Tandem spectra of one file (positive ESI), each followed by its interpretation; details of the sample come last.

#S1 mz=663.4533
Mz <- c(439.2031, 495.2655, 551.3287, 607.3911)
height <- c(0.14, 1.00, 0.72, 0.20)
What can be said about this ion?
[M+H]+ of C42H63O4P, probably Tris(2,4-di-tert-butylphenyl)phosphate, CC(C)(C)c1ccc(OP(=O)(Oc2ccc(C(C)(C)C)cc2C(C)(C)C)Oc2ccc(C(C)(C)C)cc2C(C)(C)C)c(C(C)(C)C)c1. Likely class: Organic phosphoric acids and derivatives. Confidence 0.80. Elutes at 3612 s.
Ranked candidates for C42H63O4P [M+H]+: Tris(2,4-di-tert-butylphenyl)phosphate, CC(C)(C)c1ccc(OP(=O)(Oc2ccc(C(C)(C)C)cc2C(C)(C)C)Oc2ccc(C(C)(C)C)cc2C(C)(C)C)c(C(C)(C)C)c1 80%; tris(3,5-ditert-butylphenyl) phosphate, CC(C)(C)c1cc(OP(=O)(Oc2cc(C(C)(C)C)cc(C(C)(C)C)c2)Oc2cc(C(C)(C)C)cc(C(C)(C)C)c2)cc(C(C)(C)C)c1 4%; other 16%
Annotated peaks: 607.3911 C38H56O4P+; 551.3287 C34H48O4P+; 495.2655 C30H40O4P+; 439.2031 C26H32O4P+

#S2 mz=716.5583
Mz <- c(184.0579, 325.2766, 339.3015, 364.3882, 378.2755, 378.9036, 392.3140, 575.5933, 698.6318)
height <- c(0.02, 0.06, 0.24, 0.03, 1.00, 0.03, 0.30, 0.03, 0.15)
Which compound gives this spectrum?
Ion C40H79NO7P+, likely [M+H]+ of C40H78NO7P; structure open. Likely class: Glycerophospholipids. This scan alone may not settle the call. Confidence 0.92. Elutes at 3635 s.
Annotated peaks: 392.3140 C24H42NO3+; 378.2755 C19H41NO4P+

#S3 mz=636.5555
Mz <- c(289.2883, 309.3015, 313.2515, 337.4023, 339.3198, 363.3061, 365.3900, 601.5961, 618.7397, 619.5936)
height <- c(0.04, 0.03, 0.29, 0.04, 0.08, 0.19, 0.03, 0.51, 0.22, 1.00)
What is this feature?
Best ion formula, uncertain: C39H74NO5+. This scan alone may not settle the call. Some main peaks are unassigned, so the spectrum may be mixed. Elutes at 3642 s.

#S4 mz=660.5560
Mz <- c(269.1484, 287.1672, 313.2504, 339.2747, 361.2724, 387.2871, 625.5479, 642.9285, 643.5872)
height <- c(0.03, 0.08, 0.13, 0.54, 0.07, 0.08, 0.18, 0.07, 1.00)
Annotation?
Composition C41H74NO5+; not identified further. This scan alone may not settle the call. Some main peaks are unassigned, so the spectrum may be mixed. Elutes at 3588 s.

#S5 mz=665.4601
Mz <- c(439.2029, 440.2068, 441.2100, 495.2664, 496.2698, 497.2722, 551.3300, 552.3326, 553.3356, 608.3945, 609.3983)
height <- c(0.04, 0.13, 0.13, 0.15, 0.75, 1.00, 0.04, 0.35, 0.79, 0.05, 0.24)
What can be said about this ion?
Best ion formula, uncertain: C42H64O4P+. What was isolated is the M+2 isotope of that ion. Elutes at 3553 s.

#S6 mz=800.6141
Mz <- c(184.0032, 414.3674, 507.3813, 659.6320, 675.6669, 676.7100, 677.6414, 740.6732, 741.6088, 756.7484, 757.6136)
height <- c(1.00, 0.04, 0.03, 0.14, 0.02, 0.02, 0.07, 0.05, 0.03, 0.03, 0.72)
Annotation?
Best ion formula, uncertain: C45H87NO8P+. This scan alone may not settle the call. Confidence 0.69. Elutes at 3626 s.
Annotated peaks: 757.6136 C44H86O7P+; 677.6414 C44H85O4+; 659.6320 C44H83O3+

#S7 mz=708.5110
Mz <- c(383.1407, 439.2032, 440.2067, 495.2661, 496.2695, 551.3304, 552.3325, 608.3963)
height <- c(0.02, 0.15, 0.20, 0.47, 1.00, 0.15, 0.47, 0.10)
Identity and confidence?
Formula candidates: C37H76NO7P2+, score 0.10. Elutes at 3564 s.

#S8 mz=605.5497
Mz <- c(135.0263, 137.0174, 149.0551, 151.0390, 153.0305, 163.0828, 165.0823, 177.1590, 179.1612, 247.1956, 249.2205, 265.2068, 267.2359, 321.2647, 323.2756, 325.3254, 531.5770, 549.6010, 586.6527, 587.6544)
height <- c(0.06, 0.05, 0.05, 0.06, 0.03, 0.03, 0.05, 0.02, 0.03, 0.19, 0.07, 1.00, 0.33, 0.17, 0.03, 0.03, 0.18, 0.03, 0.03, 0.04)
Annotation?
Composition C39H73O4+; not identified further. This scan alone may not settle the call. Elutes at 3597 s.

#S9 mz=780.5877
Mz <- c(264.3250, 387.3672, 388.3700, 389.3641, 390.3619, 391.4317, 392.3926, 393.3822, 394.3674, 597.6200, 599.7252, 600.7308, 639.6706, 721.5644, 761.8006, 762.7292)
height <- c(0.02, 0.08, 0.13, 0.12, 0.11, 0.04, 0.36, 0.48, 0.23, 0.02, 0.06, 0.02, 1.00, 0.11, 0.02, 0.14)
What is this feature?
Composition C45H83NO7P+; not identified further. This scan alone may not settle the call. Some main peaks are unassigned, so the spectrum may be mixed. Elutes at 3634 s.

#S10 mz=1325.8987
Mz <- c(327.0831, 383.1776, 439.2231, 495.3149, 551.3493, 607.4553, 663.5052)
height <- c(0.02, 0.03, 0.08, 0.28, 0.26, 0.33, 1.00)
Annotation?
Best ion formula, uncertain: C84H127O8P2+. Another ion of the same compound would help confirm this. Some main peaks are unassigned, so the spectrum may be mixed. Elutes at 3564 s.

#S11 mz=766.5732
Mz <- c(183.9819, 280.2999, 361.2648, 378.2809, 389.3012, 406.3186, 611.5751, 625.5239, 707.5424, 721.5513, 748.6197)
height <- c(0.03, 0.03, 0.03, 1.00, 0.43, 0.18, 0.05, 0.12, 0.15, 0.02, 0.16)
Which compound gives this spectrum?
Best ion formula, uncertain: C44H81NO7P+. Confidence 0.73. Elutes at 3610 s.
Annotated peaks: 611.5751 C42H75O2+; 378.2809 C26H36NO+

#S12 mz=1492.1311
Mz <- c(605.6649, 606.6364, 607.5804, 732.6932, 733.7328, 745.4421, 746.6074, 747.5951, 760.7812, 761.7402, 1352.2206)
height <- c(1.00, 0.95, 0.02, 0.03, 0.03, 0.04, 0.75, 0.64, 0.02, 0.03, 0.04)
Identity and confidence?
Best ion formula, uncertain: C82H161N2O16P2+. Another ion of the same compound would help confirm this. Some main peaks are unassigned, so the spectrum may be mixed. Elutes at 3602 s.

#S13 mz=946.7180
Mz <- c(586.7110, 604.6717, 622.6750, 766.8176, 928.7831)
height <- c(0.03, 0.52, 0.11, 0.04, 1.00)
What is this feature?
Composition C52H100NO13+; not identified further. This scan alone may not settle the call. Some main peaks are unassigned, so the spectrum may be mixed. Elutes at 3631 s.

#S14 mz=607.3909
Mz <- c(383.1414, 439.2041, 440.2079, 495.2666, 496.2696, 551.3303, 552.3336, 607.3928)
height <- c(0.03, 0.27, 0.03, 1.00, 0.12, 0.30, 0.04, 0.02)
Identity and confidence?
Ion C38H56O4P+, likely [M+H]+ of C38H55O4P; structure open. Likely class: Organic phosphoric acids and derivatives. Confidence 0.87. Elutes at 3554 s.
Ranked candidates for C38H55O4P [M+H]+: CC(C)(C)c1ccc(OP(=O)(Oc2ccc(C(C)(C)C)cc2C(C)(C)C)Oc2ccc(C(C)(C)C)cc2C(C)(C)C)cc1 (in silico) 16%; (2-tert-butylphenyl) bis(2,4-ditert-butylphenyl) phosphate, CC(C)(C)c1ccc(OP(=O)(Oc2ccccc2C(C)(C)C)Oc2ccc(C(C)(C)C)cc2C(C)(C)C)c(C(C)(C)C)c1 4%; other 80%
Annotated peaks: 607.3928 C38H56O4P+ (precursor); 551.3303 C34H48O4P+; 495.2666 C30H40O4P+; 439.2041 C26H32O4P+

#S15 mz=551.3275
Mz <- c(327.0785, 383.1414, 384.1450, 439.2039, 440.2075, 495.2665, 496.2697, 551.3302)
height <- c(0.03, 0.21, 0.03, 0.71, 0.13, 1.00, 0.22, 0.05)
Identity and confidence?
Ion C34H48O4P+, likely [M+H]+ of C34H47O4P; structure open. Confidence 0.74. Elutes at 3558 s.
Ranked candidates for C34H47O4P [M+H]+: bis(2,4-ditert-butylphenyl) phenyl phosphate, CC(C)(C)c1ccc(OP(=O)(Oc2ccccc2)Oc2ccc(C(C)(C)C)cc2C(C)(C)C)c(C(C)(C)C)c1 14%; CC(C)(C)c1ccc(OP(=O)(Oc2ccc(C(C)(C)C)cc2)Oc2ccc(C(C)(C)C)cc2C(C)(C)C)cc1 (in silico) 3%; other 83%
Annotated peaks: 551.3302 C34H48O4P+ (precursor); 495.2665 C30H40O4P+; 439.2039 C26H32O4P+; 383.1414 C22H24O4P+

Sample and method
Organism or sample type: Homo sapiens
Instrument: LTQ Orbitrap Velos
Treatment: mock infection (no virus)
Method: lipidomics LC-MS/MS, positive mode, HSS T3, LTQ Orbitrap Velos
Time: 12 h
Material: primary lung fibroblasts
Dataset: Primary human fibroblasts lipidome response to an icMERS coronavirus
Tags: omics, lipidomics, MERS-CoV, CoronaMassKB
